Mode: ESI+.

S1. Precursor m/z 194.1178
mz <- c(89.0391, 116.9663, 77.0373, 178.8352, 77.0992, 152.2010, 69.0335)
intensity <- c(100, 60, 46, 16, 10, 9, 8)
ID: The ion is C11H16NO2+. Observed at 12.8 min.

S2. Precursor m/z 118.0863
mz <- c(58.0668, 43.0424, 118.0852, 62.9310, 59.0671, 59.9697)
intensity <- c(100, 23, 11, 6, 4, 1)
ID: Ion formula probably C5H12NO2+. Some main peaks are unassigned, so the spectrum may be mixed. Observed at 12.9 min.

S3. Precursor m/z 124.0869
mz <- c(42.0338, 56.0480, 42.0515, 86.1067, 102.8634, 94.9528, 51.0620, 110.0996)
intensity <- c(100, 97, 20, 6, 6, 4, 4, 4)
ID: The ion is C6H10N3+. Observed at 12.9 min.

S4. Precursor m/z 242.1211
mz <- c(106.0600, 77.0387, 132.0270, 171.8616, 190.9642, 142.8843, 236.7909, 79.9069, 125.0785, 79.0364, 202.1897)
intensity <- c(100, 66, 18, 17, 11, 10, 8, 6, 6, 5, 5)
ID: Ion formula probably C12H20NO2S+. This scan alone may not settle the call. Some main peaks are unassigned, so the spectrum may be mixed. Observed at 12.9 min.

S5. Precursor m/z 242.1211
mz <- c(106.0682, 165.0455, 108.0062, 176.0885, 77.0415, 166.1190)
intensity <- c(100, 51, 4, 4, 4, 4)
ann <- c("C4H12NS+", NA, NA, NA, "C3H9S+", NA)
ID: Ion formula probably C12H20NO2S+. Class: Benzene and substituted derivatives. Observed at 13.1 min.

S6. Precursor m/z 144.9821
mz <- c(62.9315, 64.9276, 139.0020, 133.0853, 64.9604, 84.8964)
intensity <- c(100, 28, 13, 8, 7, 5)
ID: Likely inorganic or metal-containing ion. Observed at 13.2 min.

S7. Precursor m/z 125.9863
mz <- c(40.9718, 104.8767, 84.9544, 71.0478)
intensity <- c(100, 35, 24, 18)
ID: Likely inorganic or metal-containing ion. Observed at 13.3 min.

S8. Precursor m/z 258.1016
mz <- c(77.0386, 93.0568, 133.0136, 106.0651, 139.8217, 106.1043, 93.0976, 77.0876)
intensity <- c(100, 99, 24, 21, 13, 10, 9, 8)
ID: Low-mass fragments fit 106.0651 C7H8N+, 77.0386 C6H5+. Observed at 13.4 min.

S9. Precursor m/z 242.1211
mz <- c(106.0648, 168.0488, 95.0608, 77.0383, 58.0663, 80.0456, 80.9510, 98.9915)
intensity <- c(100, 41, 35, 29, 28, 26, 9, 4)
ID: Low-mass fragments fit 106.0648 C7H8N+, 77.0383 C6H5+. Observed at 13.5 min.

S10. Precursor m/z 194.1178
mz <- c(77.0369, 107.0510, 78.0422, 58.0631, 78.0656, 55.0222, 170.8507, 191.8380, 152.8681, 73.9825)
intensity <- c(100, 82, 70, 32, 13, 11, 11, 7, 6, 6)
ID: The ion is C11H16NO2+. Some main peaks are unassigned, so the spectrum may be mixed. Observed at 13.6 min.

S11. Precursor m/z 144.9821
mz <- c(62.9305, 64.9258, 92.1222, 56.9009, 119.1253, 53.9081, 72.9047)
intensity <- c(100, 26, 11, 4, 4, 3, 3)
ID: Likely inorganic or metal-containing ion. Observed at 13.7 min.

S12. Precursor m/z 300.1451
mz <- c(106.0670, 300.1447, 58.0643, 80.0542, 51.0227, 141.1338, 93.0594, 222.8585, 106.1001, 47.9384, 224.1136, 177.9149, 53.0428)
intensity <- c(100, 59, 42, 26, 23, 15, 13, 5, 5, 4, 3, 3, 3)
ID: Low-mass fragments fit 58.0643 C3H8N+, 51.0227 C4H3+. Observed at 13.9 min.

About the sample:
Species: Mus musculus
Preparation in this study: Plasma lipidomics by CSH column LC-QTOF (Agilent 6530B), positive mode, MS/MS of pooled samples.
Run details: method: CSH lipidomics, positive mode, MS/MS, Agilent 6530B QTOF; material: plasma; strain: NOD; health: non-diabetic
Data set: Metabolomics Workbench ST000075 - GNPS - Combined Metabolomics and Lipidomics of Type 1 Diabetes (QTOF)
Tags: Metabolomics Workbench, ST000075, biomarker study
